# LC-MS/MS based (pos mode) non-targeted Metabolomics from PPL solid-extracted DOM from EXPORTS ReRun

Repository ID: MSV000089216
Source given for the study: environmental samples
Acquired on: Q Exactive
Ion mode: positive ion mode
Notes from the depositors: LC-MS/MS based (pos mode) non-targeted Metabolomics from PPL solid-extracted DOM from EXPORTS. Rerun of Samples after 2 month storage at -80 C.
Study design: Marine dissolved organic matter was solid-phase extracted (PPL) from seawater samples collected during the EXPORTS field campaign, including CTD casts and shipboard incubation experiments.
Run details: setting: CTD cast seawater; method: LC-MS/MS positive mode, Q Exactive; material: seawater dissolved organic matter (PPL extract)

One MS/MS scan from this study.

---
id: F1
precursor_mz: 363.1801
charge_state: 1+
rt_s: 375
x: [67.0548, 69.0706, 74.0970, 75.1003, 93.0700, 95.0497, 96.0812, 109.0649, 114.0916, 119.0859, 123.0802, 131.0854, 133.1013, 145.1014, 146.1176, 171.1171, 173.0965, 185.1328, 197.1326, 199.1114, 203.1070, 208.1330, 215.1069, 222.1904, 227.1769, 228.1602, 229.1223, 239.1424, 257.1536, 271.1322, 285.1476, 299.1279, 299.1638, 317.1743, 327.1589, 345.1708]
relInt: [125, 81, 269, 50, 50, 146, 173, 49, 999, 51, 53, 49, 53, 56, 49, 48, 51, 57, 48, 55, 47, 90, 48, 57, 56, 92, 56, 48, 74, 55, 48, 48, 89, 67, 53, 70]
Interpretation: Ion C20H27O6+, likely [M+H]+ of C20H26O6; structure open. Much of the strong signal is not assigned to this ion.
